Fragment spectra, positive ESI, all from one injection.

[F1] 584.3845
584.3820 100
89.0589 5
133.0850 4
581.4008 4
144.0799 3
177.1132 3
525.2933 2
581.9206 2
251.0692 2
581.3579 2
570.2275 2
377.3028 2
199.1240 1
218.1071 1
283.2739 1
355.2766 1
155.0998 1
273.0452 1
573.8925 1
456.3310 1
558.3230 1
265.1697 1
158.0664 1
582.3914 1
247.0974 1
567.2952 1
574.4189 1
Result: By mass alone: 144.0799 C10H10N+, 89.0589 C4H9O2+. Commonly read as 89.0589 (polyethylene glycol unit), though other structures fit. Retention time: 450 s.

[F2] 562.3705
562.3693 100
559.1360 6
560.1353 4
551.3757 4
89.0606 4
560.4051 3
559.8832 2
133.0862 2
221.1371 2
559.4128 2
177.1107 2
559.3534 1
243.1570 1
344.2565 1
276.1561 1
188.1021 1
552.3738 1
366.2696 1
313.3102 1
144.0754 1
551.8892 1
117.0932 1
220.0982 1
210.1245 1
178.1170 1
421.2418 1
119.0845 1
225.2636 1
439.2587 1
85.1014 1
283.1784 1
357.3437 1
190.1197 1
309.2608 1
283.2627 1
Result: By mass alone: 133.0862 C6H13O3+, 85.1014 C6H13+. Commonly read as 133.0862 (polyethylene glycol unit), though other structures fit. Retention time: 448 s.

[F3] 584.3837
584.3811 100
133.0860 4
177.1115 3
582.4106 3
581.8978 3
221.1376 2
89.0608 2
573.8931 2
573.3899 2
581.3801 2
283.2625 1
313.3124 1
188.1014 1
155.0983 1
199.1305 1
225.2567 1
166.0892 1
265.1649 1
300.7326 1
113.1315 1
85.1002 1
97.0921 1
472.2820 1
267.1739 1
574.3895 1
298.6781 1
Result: By mass alone: 133.0860 C6H13O3+, 113.1315 C8H17+. Commonly read as 133.0860 (polyethylene glycol unit), though other structures fit. Retention time: 447 s.

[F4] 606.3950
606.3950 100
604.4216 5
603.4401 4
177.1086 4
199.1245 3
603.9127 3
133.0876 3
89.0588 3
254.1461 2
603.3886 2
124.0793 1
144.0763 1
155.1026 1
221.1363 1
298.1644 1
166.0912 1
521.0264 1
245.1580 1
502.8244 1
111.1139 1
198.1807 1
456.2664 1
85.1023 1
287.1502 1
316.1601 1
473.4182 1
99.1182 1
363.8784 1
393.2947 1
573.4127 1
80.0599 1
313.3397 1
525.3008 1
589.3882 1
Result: By mass alone: 144.0763 C5H10N3O2+, 89.0588 C4H9O2+. Commonly read as 89.0588 (polyethylene glycol unit), though other structures fit. Retention time: 447 s.

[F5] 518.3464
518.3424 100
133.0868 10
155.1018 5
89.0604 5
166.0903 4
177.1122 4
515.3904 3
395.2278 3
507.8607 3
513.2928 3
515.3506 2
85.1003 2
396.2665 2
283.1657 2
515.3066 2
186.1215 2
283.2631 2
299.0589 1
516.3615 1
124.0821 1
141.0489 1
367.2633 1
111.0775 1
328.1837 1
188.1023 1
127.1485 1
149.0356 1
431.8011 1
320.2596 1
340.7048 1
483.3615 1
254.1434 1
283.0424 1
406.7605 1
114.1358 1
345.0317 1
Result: By mass alone: 127.1485 C9H19+, 85.1003 C6H13+. Retention time: 450 s.

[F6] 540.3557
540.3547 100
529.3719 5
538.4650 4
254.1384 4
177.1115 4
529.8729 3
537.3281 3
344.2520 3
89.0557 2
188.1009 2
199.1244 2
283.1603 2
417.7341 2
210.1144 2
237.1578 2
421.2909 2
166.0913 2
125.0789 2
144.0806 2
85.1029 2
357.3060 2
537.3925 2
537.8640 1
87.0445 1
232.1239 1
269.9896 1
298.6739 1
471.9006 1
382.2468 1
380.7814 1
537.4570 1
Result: By mass alone: 144.0806 C10H10N+, 87.0445 C4H7O2+. Retention time: 451 s.

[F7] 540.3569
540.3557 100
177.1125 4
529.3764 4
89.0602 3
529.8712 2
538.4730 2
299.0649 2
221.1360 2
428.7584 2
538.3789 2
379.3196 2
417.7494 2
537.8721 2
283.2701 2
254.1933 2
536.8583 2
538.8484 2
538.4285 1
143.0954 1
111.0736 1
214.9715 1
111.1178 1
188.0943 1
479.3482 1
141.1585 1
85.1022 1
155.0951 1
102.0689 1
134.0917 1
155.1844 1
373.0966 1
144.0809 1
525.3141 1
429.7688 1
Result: By mass alone: 144.0809 C10H10N+, 89.0602 C4H9O2+. Commonly read as 89.0602 (polyethylene glycol unit), though other structures fit. Retention time: 449 s.

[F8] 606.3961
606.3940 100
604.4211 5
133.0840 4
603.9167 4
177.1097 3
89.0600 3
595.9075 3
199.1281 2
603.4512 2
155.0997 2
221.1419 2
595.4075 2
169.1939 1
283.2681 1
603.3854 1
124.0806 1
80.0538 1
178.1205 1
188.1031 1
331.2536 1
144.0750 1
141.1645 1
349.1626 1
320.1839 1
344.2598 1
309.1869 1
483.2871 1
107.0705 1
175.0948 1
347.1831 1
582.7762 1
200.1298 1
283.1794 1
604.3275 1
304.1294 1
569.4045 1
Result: By mass alone: 107.0705 C4H11O3+, 89.0600 C4H9O2+. Commonly read as 89.0600 (polyethylene glycol unit), though other structures fit. Retention time: 446 s.

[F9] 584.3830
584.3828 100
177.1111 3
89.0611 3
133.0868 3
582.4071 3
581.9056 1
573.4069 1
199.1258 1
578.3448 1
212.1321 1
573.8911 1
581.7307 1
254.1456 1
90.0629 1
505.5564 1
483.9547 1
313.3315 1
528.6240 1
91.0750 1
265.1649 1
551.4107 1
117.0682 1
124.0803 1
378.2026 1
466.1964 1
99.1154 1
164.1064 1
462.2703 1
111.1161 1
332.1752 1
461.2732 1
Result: By mass alone: 111.1161 C8H15+, 91.0750 C4H11O2+. Retention time: 449 s.

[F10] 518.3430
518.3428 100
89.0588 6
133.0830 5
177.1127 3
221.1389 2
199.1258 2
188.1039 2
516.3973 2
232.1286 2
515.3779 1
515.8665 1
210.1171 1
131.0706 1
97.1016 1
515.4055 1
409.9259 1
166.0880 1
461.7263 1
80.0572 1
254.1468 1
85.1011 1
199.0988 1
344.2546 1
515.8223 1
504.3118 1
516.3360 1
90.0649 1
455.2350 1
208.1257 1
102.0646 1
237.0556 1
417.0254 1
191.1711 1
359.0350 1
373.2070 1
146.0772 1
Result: By mass alone: 131.0706 C6H11O3+, 97.1016 C7H13+, 89.0588 C4H9O2+, 85.1011 C6H13+. Commonly read as 89.0588 (polyethylene glycol unit), though other structures fit. Retention time: 450 s.

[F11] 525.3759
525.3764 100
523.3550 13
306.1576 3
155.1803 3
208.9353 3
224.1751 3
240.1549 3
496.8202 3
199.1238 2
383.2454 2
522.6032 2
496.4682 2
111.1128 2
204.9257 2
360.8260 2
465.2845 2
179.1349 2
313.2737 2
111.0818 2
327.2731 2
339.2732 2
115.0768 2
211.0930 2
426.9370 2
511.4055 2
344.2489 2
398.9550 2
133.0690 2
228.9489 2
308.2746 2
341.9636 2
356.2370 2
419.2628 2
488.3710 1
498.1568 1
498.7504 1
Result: The ion is C28H54NaO7+. A better scan would help confirm this. Retention time: 452 s.

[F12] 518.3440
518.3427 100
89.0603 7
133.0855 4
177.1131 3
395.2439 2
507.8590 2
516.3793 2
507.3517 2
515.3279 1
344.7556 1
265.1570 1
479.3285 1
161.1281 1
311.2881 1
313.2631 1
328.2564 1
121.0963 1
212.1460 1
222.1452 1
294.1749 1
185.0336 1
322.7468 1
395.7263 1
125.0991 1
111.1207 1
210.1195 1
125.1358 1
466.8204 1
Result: By mass alone: 161.1281 C7H17N2O2+, 133.0855 C6H13O3+, 121.0963 C4H13N2O2+, 89.0603 C4H9O2+. Commonly read as 133.0855 (polyethylene glycol unit), 89.0603 (polyethylene glycol unit), though other structures fit. Retention time: 451 s.

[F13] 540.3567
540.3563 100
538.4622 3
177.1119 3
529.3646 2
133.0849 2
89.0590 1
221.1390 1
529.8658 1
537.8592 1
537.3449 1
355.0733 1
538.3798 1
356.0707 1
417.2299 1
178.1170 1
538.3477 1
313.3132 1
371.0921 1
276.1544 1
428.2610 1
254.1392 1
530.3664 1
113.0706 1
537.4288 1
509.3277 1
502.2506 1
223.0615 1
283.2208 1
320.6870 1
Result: By mass alone: 113.0706 C5H9N2O+, 89.0590 C4H9O2+. Commonly read as 89.0590 (polyethylene glycol unit), though other structures fit. Retention time: 449 s.

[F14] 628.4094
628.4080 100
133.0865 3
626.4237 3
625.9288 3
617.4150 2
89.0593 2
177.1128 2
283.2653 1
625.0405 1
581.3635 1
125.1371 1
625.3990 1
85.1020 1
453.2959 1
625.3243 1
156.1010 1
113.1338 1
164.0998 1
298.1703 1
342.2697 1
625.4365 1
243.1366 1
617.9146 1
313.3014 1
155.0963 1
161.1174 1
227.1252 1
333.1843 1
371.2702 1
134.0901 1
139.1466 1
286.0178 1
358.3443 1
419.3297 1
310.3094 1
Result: Tentative composition C30H62NO10S+. A better scan would help confirm this. Retention time: 446 s.

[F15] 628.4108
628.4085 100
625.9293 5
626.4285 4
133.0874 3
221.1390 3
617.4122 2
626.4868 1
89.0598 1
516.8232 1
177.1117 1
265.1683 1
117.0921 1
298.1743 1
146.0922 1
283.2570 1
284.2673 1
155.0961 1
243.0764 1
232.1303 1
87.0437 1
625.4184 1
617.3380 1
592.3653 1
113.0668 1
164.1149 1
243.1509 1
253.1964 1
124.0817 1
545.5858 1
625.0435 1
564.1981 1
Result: Tentative composition C30H62NO10S+. A better scan would help confirm this. Retention time: 445 s.

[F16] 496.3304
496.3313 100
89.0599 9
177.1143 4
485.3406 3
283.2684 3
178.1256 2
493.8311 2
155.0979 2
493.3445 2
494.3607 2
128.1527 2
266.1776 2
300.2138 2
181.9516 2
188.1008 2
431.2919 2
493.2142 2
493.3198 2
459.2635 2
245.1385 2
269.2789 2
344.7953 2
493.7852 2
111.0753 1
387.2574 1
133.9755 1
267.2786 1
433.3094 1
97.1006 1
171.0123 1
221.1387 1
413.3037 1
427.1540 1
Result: By mass alone: 97.1006 C7H13+, 89.0599 C4H9O2+. Commonly read as 89.0599 (polyethylene glycol unit), though other structures fit. Retention time: 451 s.
